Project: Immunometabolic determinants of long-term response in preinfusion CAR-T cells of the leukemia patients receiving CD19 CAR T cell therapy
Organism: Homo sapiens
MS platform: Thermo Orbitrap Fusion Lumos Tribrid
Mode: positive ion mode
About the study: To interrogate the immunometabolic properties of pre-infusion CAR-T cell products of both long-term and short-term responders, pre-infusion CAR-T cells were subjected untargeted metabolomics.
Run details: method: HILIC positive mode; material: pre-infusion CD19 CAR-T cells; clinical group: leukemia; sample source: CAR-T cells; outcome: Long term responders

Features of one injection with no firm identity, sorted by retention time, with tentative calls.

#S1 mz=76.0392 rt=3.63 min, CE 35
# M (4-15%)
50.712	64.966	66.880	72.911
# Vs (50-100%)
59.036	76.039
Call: C2H6NO2+; most likely C2H5NO2 as [M+H]+. No structure assigned. Confidence 0.78.
Structure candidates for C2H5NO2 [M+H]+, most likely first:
- Nitroethane, CC[N+](=O)[O-]: 26%
- N-methoxymethanimine oxide, C=[N+]([O-])OC: 5%
- Glycine, NCC(=O)O: 5%
- other: 64%

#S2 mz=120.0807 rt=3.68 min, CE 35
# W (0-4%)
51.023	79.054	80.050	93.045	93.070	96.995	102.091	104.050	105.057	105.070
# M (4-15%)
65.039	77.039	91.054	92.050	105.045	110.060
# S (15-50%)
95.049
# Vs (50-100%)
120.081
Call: Composition C8H10N+; not identified further.

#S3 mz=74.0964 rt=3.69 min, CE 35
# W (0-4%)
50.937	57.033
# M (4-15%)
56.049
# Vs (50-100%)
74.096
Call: Ion formula probably C4H12N+.

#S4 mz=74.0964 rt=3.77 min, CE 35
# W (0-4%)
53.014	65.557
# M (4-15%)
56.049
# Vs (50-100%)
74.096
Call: Composition C4H12N+; not identified further. A better scan would help confirm this.

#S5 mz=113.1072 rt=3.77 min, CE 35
# W (0-4%)
55.018	58.065 [C3H8N+ loss of C3H5N]	68.049	69.045 [C3H5N2+ loss of C3H8]	71.060 [C3H7N2+ loss of C3H6]	72.045	84.068	85.076 [C4H9N2+ loss of C2H4]	86.060	92.982	95.060	96.044
# M (4-15%)
54.034 [C3H4N+ loss of C3H9N]	56.049 [C3H6N+ loss of C3H7N]	70.065 [C4H8N+ loss of C2H5N]	84.081 [C5H10N+ loss of CH3N]
# S (15-50%)
83.060 [C4H7N2+ loss of C2H6]
# Vs (50-100%)
113.107 [C6H13N2+ precursor]
Call: Tentatively 1,4-Diazabicyclo[2.2.2]octane, C1CN2CCN1CC2 or a related isomer (C6H12N2, [M+H]+). Confidence 0.54. The spectrum may be mixed.
Structure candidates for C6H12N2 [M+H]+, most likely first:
- 1,4-Diazabicyclo[2.2.2]octane, C1CN2CCN1CC2: 39%
- other: 61%

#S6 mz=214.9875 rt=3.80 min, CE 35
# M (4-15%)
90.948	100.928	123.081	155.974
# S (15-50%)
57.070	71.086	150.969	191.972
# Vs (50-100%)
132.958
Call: Reads as inorganic or metal-containing ion. Confidence 0.80.

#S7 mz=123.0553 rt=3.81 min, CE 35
# W (0-4%)
55.054 [C4H7+ loss of C2N2O]	78.034 [C5H4N+ loss of CH3NO]	93.070	95.060 [C5H7N2+ loss of CO]	106.065	107.069	108.076
# M (4-15%)
53.038 [C4H5+ loss of C2H2N2O]	67.054 [C5H7+ loss of CN2O]	79.054	80.058	81.070	82.052	95.049	95.085	96.044 [C5H6NO+ loss of HCN]
# Vs (50-100%)
80.049 [C5H6N+ loss of HNCO]	123.055 [C6H7N2O+ precursor]
Call: Likely Nicotinamide, NC(=O)c1cccnc1 (C6H6N2O, [M+H]+). A better scan would help confirm this. Confidence 0.87. The spectrum may be mixed.
Structure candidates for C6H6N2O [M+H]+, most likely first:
- Nicotinamide, NC(=O)c1cccnc1: 87%
- other: 13%

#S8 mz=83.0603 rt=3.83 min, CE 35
# W (0-4%)
72.186
# M (4-15%)
56.049 [C3H6N+ loss of HCN]
# Vs (50-100%)
83.060 [C4H7N2+ precursor]
Call: C4H7N2+; most likely C4H6N2 as [M+H]+. No structure assigned. Likely class: Azoles. A better scan would help confirm this. Confidence 0.90.
Structure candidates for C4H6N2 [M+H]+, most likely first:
- Fomepizole, Cc1cn[nH]c1: 47%
- 4-methylimidazole, Cc1cnc[nH]1: 5%
- N-methylpyrazole, Cn1cccn1: 3%
- other: 45%

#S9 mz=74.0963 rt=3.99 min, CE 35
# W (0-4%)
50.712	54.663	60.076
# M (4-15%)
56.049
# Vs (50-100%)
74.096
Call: Composition C4H12N+; not identified further. A better scan would help confirm this.

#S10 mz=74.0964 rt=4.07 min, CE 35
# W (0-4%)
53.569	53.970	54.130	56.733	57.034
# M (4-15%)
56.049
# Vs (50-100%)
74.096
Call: Ion formula probably C4H12N+.

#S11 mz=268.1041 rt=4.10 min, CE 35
# M (4-15%)
268.104 [C10H14N5O4+ precursor]
# Vs (50-100%)
136.062 [C5H6N5+ loss of C5H8O4]
Call: Composition C10H14N5O4+; not identified further. A better scan would help confirm this. Confidence 0.92.
Structure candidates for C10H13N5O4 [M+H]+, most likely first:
- 2-(hydroxymethyl)-5-(2-imino-1H-purin-9-yl)oxolane-3,4-diol, N=c1nc2c(c[nH]1)ncn2C1OC(CO)C(O)C1O: 17%
- Adenosine, Nc1ncnc2c1ncn2C1OC(CO)C(O)C1O: 6%
- 2-(6-aminopurin-9-yl)-5-methoxyoxolane-3,4-diol, COC1OC(n2cnc3c(N)ncnc32)C(O)C1O: 6%
- other: 71%

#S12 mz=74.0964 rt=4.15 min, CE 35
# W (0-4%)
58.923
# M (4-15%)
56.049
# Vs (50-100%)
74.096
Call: Composition C4H12N+; not identified further. A better scan would help confirm this.

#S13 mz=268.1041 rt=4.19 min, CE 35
# M (4-15%)
268.104 [C10H14N5O4+ precursor]
# Vs (50-100%)
136.062 [C5H6N5+ loss of C5H8O4]
Call: Composition C10H14N5O4+; not identified further. A better scan would help confirm this. Confidence 0.92.
Structure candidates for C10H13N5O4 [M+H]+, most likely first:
- 2-(hydroxymethyl)-5-(2-imino-1H-purin-9-yl)oxolane-3,4-diol, N=c1nc2c(c[nH]1)ncn2C1OC(CO)C(O)C1O: 17%
- Adenosine, Nc1ncnc2c1ncn2C1OC(CO)C(O)C1O: 6%
- 2-(6-aminopurin-9-yl)-5-methoxyoxolane-3,4-diol, COC1OC(n2cnc3c(N)ncnc32)C(O)C1O: 6%
- other: 71%

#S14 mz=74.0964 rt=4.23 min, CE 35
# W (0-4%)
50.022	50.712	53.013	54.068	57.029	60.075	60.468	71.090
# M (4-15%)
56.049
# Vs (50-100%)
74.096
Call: Composition C4H12N+; not identified further. A better scan would help confirm this.

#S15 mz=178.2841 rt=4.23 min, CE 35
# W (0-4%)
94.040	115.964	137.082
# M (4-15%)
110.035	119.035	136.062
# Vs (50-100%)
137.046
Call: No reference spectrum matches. Formula: undetermined.
